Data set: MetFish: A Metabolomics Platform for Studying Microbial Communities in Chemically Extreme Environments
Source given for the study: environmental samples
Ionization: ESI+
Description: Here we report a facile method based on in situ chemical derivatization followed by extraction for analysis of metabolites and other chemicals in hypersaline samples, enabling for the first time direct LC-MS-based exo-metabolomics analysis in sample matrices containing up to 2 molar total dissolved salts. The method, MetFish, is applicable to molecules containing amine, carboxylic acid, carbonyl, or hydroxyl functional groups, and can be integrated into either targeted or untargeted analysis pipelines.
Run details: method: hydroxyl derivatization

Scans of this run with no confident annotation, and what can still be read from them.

{"spectrum": "S1", "charge_state": "1+", "prec_mz": 285.1600, "retention_time_s": 909, "peaks": [[285.160, 66, "C17H21N2O2+ (precursor)"], [271.140, 11], [270.137, 100, "C16H18N2O2+•"], [270.103, 6], [269.129, 4], [255.113, 5, "C15H15N2O2+"], [240.015, 2], [239.094, 1], [188.071, 2], [168.998, 1], [152.053, 13], [119.994, 4], [99.045, 1], [88.023, 13]]}
Interpretation: Ion C17H21N2O2+, likely [M+H]+ of C17H20N2O2; structure open. Confidence 0.76.

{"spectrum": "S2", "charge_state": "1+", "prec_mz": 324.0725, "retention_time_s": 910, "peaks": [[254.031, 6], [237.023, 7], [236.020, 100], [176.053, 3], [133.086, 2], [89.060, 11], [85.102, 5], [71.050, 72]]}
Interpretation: Tentative formulas, best first: C14H14NO8+ (score 0.70, explains 86%); C15H18NO3S2+ (score 0.24, explains 92%). Assuming C14H14NO8+: peaks explained: 254.031 C10H8NO7+, 236.020 C10H6NO6+, 89.060 C4H9O2+, 71.050 C4H7O+.

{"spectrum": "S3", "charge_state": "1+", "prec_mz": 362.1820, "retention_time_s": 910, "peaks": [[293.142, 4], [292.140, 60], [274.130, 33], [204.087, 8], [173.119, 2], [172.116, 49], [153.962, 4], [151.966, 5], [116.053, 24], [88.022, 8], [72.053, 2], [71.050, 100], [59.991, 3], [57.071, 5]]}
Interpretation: Tentative formulas, best first: C17H32NO3S2+ (score 0.14, explains 81%). Small ions: 71.050 C4H7O+, 57.071 C4H9+.

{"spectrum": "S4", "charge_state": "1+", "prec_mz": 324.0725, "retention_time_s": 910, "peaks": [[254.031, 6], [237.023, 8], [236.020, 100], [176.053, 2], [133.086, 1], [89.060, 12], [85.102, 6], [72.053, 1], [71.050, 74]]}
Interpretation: Tentative formulas, best first: C14H14NO8+ (score 0.68, explains 84%); C15H18NO3S2+ (score 0.26, explains 88%). Assuming C14H14NO8+: main product ions: 254.031 C10H8NO7+, 236.020 C10H6NO6+, 89.060 C4H9O2+, 71.050 C4H7O+.

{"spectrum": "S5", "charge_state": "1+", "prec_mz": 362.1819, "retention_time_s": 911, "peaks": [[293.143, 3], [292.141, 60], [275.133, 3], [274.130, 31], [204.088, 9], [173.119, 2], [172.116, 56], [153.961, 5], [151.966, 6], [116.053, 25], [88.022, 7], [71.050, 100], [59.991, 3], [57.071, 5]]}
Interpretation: Small ions: 71.050 C4H7O+, 57.071 C4H9+.

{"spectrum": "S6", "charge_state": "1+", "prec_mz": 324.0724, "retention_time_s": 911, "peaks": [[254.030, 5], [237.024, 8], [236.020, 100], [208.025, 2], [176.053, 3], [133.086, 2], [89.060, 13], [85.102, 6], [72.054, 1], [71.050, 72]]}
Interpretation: Tentative formulas, best first: C14H14NO8+ (score 0.77, explains 84%). Assuming C14H14NO8+: fragment formulas: 254.030 C10H8NO7+, 236.020 C10H6NO6+, 89.060 C4H9O2+, 71.050 C4H7O+.

{"spectrum": "S7", "charge_state": "1+", "prec_mz": 285.1600, "retention_time_s": 911, "peaks": [[285.160, 69, "C17H21N2O2+ (precursor)"], [271.140, 11], [270.137, 100, "C16H18N2O2+•"], [269.129, 4], [255.113, 5], [240.102, 1], [239.094, 1], [188.071, 1], [164.132, 1], [152.053, 6], [119.994, 3], [88.022, 9]]}
Interpretation: Ion C17H21N2O2+, likely [M+H]+ of C17H20N2O2; structure open. Confidence 0.76.

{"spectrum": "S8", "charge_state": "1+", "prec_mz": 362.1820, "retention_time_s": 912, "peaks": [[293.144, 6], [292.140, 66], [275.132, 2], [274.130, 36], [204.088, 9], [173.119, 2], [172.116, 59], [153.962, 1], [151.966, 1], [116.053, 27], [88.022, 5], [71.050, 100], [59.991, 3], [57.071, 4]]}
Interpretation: Tentative formulas, best first: C17H32NO3S2+ (score 0.14, explains 85%). Small ions: 71.050 C4H7O+.

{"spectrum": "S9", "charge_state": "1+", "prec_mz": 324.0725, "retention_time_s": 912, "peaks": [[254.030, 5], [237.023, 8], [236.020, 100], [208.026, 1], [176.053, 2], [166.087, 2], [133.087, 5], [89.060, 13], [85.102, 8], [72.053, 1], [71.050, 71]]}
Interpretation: Tentative formulas, best first: C14H14NO8+ (score 0.69, explains 83%). Assuming C14H14NO8+: fragments: 254.030 C10H8NO7+, 236.020 C10H6NO6+, 89.060 C4H9O2+, 71.050 C4H7O+.

{"spectrum": "S10", "charge_state": "1+", "prec_mz": 285.1599, "retention_time_s": 912, "peaks": [[285.160, 63, "C17H21N2O2+ (precursor)"], [283.145, 8], [271.140, 10], [270.137, 100, "C16H18N2O2+•"], [269.129, 15, "C16H17N2O2+"], [256.117, 2], [255.113, 8, "C15H15N2O2+"], [253.110, 2], [252.102, 2], [240.102, 2], [239.094, 2], [238.087, 3], [188.071, 2], [164.131, 1]]}
Interpretation: Ion C17H21N2O2+, likely [M+H]+ of C17H20N2O2; structure open. This scan alone may not settle the call. Confidence 0.71.

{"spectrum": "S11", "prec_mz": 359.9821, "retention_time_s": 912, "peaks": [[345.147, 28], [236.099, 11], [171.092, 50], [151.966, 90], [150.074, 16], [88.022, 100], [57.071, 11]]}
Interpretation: Small ions: 57.071 C4H9+.

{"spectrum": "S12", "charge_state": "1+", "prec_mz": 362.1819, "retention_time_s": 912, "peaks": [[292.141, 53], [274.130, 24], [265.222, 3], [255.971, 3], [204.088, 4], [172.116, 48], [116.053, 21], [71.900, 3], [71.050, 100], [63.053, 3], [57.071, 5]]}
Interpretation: Tentative formulas, best first: C17H32NO3S2+ (score 0.15, explains 85%). Small ions: 71.050 C4H7O+, 57.071 C4H9+.

{"spectrum": "S13", "charge_state": "1+", "prec_mz": 285.1599, "retention_time_s": 912, "peaks": [[285.160, 68, "C17H21N2O2+ (precursor)"], [283.145, 6], [271.140, 10], [270.137, 100, "C16H18N2O2+•"], [269.129, 13, "C16H17N2O2+"], [255.113, 8], [253.109, 1], [252.102, 1], [240.103, 2], [239.094, 2], [238.087, 2], [188.071, 3], [164.131, 1], [110.097, 1]]}
Interpretation: Ion C17H21N2O2+, likely [M+H]+ of C17H20N2O2; structure open. This scan alone may not settle the call. Confidence 0.71.

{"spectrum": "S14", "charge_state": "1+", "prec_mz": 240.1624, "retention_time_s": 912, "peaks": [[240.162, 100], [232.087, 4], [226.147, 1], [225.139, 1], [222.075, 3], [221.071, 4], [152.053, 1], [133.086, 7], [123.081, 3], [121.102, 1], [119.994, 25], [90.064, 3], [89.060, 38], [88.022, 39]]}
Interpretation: Not annotated.

{"spectrum": "S15", "charge_state": "1+", "prec_mz": 285.1591, "retention_time_s": 914, "peaks": [[285.160, 72, "C17H21N2O2+ (precursor)"], [283.144, 2], [271.140, 10], [271.105, 2], [270.137, 100, "C16H18N2O2+•"], [270.101, 13], [269.129, 6, "C16H17N2O2+"], [255.113, 5], [188.071, 3], [152.054, 2], [119.995, 2], [88.023, 2]]}
Interpretation: Ion C17H21N2O2+, likely [M+H]+ of C17H20N2O2; structure open. Confidence 0.75.

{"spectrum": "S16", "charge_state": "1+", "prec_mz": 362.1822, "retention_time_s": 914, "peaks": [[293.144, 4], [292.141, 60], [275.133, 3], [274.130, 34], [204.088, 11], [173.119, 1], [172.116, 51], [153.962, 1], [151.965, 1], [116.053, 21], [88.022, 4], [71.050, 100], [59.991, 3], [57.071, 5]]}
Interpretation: Tentative formulas, best first: C17H32NO3S2+ (score 0.14, explains 88%). Small ions: 71.050 C4H7O+, 57.071 C4H9+.

{"spectrum": "S17", "charge_state": "1+", "prec_mz": 285.1600, "retention_time_s": 914, "peaks": [[285.160, 63, "C17H21N2O2+ (precursor)"], [283.145, 3], [271.140, 11], [270.137, 100, "C16H18N2O2+•"], [270.102, 11], [269.129, 12, "C16H17N2O2+"], [255.113, 6], [240.101, 2], [239.094, 2], [238.087, 2], [164.132, 2], [152.055, 2], [119.995, 1], [88.024, 3]]}
Interpretation: Ion C17H21N2O2+, likely [M+H]+ of C17H20N2O2; structure open. Confidence 0.75.

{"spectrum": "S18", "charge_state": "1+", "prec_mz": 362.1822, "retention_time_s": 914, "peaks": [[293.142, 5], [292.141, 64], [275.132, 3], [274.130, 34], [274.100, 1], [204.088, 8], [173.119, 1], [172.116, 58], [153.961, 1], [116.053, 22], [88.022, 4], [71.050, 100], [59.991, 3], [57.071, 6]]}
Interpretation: Tentative formulas, best first: C17H32NO3S2+ (score 0.14, explains 91%). Small ions: 71.050 C4H7O+, 57.071 C4H9+.

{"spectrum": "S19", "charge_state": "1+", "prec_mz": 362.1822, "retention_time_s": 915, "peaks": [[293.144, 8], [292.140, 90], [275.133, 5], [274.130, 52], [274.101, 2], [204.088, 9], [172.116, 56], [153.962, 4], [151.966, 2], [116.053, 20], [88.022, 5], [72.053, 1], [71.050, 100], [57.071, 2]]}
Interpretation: Tentative formulas, best first: C17H32NO3S2+ (score 0.14, explains 79%). Small ions: 71.050 C4H7O+.

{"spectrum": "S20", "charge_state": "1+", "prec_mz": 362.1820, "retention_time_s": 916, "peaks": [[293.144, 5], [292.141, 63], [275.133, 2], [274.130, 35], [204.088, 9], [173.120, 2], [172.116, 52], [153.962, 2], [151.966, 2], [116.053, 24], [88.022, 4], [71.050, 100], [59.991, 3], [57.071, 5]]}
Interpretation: Small ions: 71.050 C4H7O+, 57.071 C4H9+.

{"spectrum": "S21", "charge_state": "1+", "prec_mz": 285.1604, "retention_time_s": 916, "peaks": [[285.160, 63, "C17H21N2O2+ (precursor)"], [283.144, 4], [271.140, 10], [270.137, 100, "C16H18N2O2+•"], [270.103, 5], [269.129, 9, "C16H17N2O2+"], [255.113, 6, "C15H15N2O2+"], [240.102, 2], [239.094, 2], [238.087, 1], [188.071, 2], [164.131, 1], [152.053, 2], [88.022, 3]]}
Interpretation: Ion C17H21N2O2+, likely [M+H]+ of C17H20N2O2; structure open. Confidence 0.76.

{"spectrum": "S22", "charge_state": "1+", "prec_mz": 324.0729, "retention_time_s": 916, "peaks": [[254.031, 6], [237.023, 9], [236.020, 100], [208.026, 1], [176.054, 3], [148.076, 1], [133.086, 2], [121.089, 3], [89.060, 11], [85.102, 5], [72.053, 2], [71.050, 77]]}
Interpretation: Tentative formulas, best first: C15H18NO3S2+ (score 0.56, explains 89%); C14H14NO8+ (score 0.20, explains 84%). The first would be C15H17NO3S2 as [M+H]+. Assuming C15H18NO3S2+: assigned ions: 254.031 C11H12NO2S2+, 236.020 C11H10NOS2+, 85.102 C6H13+, 71.050 C4H7O+.

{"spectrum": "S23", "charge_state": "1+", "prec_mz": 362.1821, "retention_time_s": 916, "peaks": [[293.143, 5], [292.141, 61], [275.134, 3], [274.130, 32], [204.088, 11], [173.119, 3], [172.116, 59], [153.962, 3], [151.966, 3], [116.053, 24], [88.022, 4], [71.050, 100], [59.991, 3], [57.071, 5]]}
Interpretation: Tentative formulas, best first: C17H32NO3S2+ (score 0.14, explains 81%). Small ions: 71.050 C4H7O+.

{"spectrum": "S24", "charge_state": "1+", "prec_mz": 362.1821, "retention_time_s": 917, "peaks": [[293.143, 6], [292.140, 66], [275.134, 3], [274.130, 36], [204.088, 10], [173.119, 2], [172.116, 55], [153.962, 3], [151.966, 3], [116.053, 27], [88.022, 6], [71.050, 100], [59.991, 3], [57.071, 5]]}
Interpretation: Tentative formulas, best first: C17H32NO3S2+ (score 0.14, explains 84%). Small ions: 71.050 C4H7O+.

{"spectrum": "S25", "charge_state": "1+", "prec_mz": 285.1598, "retention_time_s": 917, "peaks": [[285.160, 57, "C17H21N2O2+ (precursor)"], [283.145, 3], [271.140, 10], [270.137, 100, "C16H18N2O2+•"], [270.103, 4], [269.129, 10, "C16H17N2O2+"], [255.113, 6], [240.102, 2], [239.094, 2], [238.087, 2], [188.071, 2], [164.131, 2], [152.053, 2], [88.022, 3]]}
Interpretation: Ion C17H21N2O2+, likely [M+H]+ of C17H20N2O2; structure open. Confidence 0.76.

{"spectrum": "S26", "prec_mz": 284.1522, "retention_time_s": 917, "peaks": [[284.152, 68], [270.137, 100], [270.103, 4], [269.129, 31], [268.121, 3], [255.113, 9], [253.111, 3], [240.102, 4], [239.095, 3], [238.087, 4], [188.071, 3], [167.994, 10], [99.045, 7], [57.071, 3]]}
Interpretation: Not annotated.

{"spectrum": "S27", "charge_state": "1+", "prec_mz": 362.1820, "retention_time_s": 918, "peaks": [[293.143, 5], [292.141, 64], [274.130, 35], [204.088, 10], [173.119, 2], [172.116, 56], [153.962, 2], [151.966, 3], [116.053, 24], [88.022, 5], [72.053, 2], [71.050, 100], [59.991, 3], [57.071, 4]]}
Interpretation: Tentative formulas, best first: C17H32NO3S2+ (score 0.14, explains 82%). Small ions: 71.050 C4H7O+.

{"spectrum": "S28", "charge_state": "1+", "prec_mz": 285.1597, "retention_time_s": 918, "peaks": [[285.160, 56, "C17H21N2O2+ (precursor)"], [283.144, 5], [271.140, 12], [270.137, 100, "C16H18N2O2+•"], [270.103, 5], [269.129, 12, "C16H17N2O2+"], [255.113, 7], [240.102, 1], [239.094, 2], [238.086, 2], [188.071, 2], [164.131, 2], [152.053, 3], [88.022, 4]]}
Interpretation: Ion C17H21N2O2+, likely [M+H]+ of C17H20N2O2; structure open. Confidence 0.75.

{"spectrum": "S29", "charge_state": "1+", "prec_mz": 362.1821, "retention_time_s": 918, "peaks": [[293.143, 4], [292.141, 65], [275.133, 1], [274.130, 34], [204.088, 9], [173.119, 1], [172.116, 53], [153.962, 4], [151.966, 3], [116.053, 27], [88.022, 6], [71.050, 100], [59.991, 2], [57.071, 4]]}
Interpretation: Tentative formulas, best first: C17H32NO3S2+ (score 0.15, explains 85%). Small ions: 71.050 C4H7O+.
